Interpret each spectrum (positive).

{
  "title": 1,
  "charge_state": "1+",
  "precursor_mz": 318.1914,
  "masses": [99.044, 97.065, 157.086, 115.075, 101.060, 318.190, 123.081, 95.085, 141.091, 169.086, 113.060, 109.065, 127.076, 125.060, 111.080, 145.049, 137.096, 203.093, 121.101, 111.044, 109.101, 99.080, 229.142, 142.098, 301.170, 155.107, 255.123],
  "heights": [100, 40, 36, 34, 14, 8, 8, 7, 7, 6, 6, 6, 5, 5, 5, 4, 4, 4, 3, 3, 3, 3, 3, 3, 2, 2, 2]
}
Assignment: Low-mass fragments fit 141.091 C8H13O2+, 123.081 C8H11O+, 95.085 C7H11+. RT = 538 s

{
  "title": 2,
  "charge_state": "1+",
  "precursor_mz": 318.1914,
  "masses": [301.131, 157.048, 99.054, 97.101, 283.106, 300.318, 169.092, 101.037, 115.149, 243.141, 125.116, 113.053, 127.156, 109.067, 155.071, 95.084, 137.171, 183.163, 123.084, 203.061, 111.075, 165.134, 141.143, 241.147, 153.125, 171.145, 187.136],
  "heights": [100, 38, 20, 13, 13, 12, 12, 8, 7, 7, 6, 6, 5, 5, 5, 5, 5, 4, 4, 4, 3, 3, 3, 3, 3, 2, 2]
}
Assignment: Low-mass fragments fit 155.071 C8H11O3+, 97.101 C7H13+. RT = 539 s

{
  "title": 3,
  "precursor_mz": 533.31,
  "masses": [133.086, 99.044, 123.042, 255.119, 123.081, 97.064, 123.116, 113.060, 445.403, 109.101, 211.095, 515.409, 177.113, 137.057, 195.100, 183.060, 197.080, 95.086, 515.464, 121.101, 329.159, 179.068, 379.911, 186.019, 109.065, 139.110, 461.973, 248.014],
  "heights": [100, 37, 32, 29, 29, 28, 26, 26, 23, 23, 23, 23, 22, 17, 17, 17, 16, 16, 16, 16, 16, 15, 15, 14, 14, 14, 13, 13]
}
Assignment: Low-mass fragments fit 133.086 C6H13O3+, 123.081 C8H11O+, 121.101 C9H13+, 109.101 C8H13+, 95.086 C7H11+. Possible markers: 133.086 (polyethylene glycol unit). RT = 542 s

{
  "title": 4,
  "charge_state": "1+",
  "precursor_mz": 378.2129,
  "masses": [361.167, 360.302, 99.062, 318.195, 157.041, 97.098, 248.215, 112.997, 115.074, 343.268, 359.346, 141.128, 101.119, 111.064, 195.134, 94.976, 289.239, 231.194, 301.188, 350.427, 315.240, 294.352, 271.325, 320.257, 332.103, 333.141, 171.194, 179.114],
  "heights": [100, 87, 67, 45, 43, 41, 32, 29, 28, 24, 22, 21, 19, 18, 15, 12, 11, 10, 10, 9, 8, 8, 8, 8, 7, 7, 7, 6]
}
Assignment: Low-mass fragments fit 141.128 C9H17O+. RT = 544 s

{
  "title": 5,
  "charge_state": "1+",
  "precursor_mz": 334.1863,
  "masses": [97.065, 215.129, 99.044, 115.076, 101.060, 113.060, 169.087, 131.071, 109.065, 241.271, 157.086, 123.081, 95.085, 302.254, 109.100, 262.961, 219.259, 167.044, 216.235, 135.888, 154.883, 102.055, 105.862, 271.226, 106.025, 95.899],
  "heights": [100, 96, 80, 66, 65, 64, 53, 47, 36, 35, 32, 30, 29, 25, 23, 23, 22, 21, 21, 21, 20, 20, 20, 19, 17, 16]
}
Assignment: Low-mass fragments fit 131.071 C6H11O3+, 115.076 C6H11O2+, 113.060 C6H9O2+, 102.055 C4H8NO2+, 101.060 C5H9O2+, 95.085 C7H11+. RT = 545 s

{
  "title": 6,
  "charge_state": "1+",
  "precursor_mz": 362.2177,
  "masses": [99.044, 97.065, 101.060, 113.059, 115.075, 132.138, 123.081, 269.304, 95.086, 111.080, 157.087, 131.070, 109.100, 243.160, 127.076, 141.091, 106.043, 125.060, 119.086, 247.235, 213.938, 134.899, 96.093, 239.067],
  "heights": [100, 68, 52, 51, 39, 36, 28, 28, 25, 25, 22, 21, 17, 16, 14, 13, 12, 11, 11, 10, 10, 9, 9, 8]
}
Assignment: Low-mass fragments fit 157.087 C8H13O3+, 132.138 C7H18NO+, 127.076 C7H11O2+, 119.086 C9H11+, 109.100 C8H13+, 95.086 C7H11+. RT = 545 s

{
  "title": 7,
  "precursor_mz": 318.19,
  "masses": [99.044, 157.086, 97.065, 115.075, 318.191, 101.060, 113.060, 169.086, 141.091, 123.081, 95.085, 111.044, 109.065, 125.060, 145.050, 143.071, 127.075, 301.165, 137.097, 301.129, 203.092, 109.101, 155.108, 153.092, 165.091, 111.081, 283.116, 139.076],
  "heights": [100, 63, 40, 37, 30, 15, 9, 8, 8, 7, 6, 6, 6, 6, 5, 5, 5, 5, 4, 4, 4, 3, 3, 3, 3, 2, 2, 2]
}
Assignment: Low-mass fragments fit 125.060 C7H9O2+, 123.081 C8H11O+, 95.085 C7H11+. RT = 548 s

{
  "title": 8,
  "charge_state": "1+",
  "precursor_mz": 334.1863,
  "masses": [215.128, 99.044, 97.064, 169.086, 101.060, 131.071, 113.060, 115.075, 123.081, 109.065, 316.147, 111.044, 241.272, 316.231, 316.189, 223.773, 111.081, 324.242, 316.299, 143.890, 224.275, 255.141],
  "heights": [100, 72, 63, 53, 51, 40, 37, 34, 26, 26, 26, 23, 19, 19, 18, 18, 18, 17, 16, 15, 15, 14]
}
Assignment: Low-mass fragments fit 111.081 C7H11O+. RT = 554 s

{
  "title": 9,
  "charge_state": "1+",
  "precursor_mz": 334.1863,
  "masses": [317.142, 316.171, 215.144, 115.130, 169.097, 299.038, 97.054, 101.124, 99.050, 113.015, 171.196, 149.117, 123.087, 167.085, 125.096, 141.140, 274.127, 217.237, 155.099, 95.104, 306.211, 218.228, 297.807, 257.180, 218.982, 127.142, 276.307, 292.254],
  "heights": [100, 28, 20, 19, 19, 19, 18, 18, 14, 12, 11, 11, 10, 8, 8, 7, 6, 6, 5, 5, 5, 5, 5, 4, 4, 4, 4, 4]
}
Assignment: Low-mass fragments fit 149.117 C7H17O3+, 141.140 C8H17N2+. RT = 555 s

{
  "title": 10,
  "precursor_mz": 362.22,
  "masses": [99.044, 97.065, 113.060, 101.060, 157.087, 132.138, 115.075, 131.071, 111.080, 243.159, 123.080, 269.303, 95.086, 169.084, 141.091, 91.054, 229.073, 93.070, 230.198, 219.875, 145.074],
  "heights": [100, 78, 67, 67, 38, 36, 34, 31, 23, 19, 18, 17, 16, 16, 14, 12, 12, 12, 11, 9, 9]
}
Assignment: Low-mass fragments fit 157.087 C8H13O3+, 132.138 C7H18NO+, 131.071 C6H11O3+, 95.086 C7H11+, 93.070 C7H9+, 91.054 C7H7+. RT = 555 s

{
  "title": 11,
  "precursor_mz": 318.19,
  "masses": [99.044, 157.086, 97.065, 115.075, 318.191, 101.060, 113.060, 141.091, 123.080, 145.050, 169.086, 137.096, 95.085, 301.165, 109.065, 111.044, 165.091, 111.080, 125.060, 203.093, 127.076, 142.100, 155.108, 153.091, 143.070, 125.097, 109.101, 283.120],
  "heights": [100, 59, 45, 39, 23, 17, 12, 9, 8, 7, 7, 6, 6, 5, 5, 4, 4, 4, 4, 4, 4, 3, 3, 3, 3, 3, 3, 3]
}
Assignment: Low-mass fragments fit 141.091 C8H13O2+, 95.085 C7H11+. RT = 557 s

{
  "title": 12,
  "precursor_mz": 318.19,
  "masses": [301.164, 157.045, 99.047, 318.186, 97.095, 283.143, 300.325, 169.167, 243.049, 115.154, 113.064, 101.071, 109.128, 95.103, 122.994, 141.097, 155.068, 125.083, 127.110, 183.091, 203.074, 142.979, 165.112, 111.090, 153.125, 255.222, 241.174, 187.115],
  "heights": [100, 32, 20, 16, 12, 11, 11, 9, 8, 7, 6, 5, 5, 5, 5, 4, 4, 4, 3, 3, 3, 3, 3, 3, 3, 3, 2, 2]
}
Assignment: Low-mass fragments fit 101.071 C4H9N2O+. RT = 558 s

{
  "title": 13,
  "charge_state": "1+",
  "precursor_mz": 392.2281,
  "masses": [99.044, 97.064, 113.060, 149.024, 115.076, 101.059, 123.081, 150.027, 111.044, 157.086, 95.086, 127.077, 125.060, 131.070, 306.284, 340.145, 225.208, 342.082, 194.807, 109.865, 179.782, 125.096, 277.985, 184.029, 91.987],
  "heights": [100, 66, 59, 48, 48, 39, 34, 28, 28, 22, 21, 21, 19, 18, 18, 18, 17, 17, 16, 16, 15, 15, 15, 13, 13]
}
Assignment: Low-mass fragments fit 113.060 C6H9O2+, 95.086 C7H11+. RT = 560 s

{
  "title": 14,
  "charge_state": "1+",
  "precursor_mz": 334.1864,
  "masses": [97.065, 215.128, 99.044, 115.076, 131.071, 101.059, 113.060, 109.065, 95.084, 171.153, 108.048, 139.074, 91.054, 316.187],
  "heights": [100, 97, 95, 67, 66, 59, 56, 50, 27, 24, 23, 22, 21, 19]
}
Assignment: Low-mass fragments fit 109.065 C7H9O+, 91.054 C7H7+. Possible markers: 91.054 (benzyl or tropylium). RT = 563 s

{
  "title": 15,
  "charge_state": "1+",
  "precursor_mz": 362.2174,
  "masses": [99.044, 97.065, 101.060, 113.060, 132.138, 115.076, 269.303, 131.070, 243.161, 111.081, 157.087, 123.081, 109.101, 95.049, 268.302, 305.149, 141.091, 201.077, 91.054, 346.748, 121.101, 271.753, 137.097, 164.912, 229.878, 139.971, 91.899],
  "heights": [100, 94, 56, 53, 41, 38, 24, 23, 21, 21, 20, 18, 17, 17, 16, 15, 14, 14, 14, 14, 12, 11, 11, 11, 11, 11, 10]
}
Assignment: Low-mass fragments fit 157.087 C8H13O3+, 141.091 C8H13O2+, 137.097 C9H13O+, 132.138 C7H18NO+, 123.081 C8H11O+, 121.101 C9H13+, 111.081 C7H11O+, 109.101 C8H13+, 91.054 C7H7+. RT = 565 s

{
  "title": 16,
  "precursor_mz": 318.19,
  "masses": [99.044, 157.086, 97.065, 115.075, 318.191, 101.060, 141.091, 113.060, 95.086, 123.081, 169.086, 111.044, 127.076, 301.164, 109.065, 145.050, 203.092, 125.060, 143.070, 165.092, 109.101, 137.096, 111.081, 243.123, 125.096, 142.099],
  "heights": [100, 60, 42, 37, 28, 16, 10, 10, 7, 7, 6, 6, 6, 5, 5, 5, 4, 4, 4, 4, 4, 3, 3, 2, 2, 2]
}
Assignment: Low-mass fragments fit 157.086 C8H13O3+, 127.076 C7H11O2+, 95.086 C7H11+. RT = 566 s

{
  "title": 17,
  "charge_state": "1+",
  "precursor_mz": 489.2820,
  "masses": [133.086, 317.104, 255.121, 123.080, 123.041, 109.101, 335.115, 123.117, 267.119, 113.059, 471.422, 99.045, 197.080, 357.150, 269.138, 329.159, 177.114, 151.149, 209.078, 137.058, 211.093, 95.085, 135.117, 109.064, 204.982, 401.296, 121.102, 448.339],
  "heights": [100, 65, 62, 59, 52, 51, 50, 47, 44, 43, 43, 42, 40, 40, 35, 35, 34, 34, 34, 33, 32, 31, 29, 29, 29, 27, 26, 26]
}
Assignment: Low-mass fragments fit 135.117 C10H15+, 123.117 C9H15+, 121.102 C9H13+, 109.101 C8H13+, 99.045 C5H7O2+, 95.085 C7H11+. RT = 570 s

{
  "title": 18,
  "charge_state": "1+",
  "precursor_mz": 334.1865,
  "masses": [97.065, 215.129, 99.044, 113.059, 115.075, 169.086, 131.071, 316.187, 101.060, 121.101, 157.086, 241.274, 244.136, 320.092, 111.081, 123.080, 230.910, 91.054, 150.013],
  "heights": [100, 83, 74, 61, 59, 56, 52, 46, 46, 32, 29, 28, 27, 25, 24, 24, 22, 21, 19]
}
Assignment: Low-mass fragments fit 131.071 C6H11O3+, 121.101 C9H13+, 111.081 C7H11O+, 91.054 C7H7+. Possible markers: 91.054 (benzyl or tropylium). RT = 573 s

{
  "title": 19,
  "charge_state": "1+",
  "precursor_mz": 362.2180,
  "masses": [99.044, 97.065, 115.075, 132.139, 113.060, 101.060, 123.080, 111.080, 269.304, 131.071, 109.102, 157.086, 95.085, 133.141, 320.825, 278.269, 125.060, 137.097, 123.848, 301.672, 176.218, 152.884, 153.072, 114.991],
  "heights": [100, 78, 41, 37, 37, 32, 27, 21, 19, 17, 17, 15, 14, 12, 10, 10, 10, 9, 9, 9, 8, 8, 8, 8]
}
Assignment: Low-mass fragments fit 137.097 C9H13O+, 132.139 C7H18NO+, 131.071 C6H11O3+, 125.060 C7H9O2+, 109.102 C8H13+, 95.085 C7H11+. RT = 574 s

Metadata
Instrument: LTQ Velos ETD
Method: LC-MS/MS lipidomics positive mode
Run type: blank
Data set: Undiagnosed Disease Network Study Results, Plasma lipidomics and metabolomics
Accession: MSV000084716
